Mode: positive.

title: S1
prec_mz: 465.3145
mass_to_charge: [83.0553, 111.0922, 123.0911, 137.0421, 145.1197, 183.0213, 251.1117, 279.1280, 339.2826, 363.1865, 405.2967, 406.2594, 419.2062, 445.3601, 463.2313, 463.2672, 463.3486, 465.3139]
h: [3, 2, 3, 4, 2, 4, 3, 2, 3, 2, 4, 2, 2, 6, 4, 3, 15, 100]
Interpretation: Low-mass fragments fit 123.0911 C7H11N2+, 111.0922 C6H11N2+. Retention time: 8.3 min.

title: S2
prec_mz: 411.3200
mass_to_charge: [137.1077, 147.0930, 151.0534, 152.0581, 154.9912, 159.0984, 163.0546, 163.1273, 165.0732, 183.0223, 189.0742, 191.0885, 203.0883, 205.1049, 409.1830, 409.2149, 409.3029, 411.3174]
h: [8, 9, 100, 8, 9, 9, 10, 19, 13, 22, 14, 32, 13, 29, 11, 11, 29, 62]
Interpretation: Low-mass fragments fit 137.1077 C8H13N2+. Retention time: 8.3 min.

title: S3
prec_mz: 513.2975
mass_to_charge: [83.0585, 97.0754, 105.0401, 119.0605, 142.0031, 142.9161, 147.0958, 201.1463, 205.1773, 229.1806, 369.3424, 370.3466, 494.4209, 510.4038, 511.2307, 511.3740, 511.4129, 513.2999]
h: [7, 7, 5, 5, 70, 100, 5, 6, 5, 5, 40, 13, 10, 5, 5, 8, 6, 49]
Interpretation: Low-mass fragments fit 119.0605 C7H7N2+, 97.0754 C5H9N2+. Retention time: 7.9 min.

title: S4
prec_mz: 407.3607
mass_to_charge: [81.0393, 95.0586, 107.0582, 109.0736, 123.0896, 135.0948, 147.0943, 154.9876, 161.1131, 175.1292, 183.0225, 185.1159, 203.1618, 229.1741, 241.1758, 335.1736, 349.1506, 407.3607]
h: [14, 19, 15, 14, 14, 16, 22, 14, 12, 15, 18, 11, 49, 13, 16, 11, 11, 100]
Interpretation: Not annotated. Retention time: 8.4 min.

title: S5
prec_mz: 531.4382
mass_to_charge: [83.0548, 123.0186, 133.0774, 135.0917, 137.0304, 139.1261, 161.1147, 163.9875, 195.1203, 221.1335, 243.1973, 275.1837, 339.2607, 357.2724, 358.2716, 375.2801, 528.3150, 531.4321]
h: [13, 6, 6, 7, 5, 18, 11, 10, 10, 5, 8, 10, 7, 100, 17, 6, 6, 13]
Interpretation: Low-mass fragments fit 135.0917 C8H11N2+, 123.0186 C5H3N2O2+. Retention time: 8.4 min.

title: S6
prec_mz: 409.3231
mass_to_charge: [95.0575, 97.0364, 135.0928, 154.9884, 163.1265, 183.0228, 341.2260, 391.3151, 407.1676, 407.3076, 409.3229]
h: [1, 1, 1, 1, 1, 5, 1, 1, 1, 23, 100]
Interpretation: Formula candidates: C27H41N2O+ 0.92. If right, neutral C27H40N2O, [M+H]+. Retention time: 8.0 min.

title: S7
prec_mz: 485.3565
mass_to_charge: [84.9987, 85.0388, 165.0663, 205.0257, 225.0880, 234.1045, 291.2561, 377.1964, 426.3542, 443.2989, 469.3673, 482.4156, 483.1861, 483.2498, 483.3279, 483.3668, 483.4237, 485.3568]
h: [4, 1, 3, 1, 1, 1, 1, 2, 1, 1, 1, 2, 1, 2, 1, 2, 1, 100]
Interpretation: Low-mass fragments fit 85.0388 C3H5N2O+. Retention time: 8.3 min.

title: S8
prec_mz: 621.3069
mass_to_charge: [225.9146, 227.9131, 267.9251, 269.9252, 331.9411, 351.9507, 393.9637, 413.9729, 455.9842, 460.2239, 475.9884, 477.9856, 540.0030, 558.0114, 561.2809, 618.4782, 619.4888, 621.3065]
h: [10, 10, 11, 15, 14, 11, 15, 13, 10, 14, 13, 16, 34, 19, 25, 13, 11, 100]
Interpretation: Best ion formula, uncertain: C34H46NaO9+. Some main peaks are unassigned, so the spectrum may be mixed. Retention time: 8.1 min.

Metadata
Organism: Homo sapiens
Acquired on: maXis
Study design: Evaluation of a fecal sampling kit by LC-MS, comparing swab storage solutions of 95% versus 100% ethanol. Kit components (swabs, solutions) and solvents were run as blanks alongside human fecal swab samples.
Treatment: storage in 95% ethanol
Material: feces on swab
Title: 20200205 FecalKit LCMS Evaluation
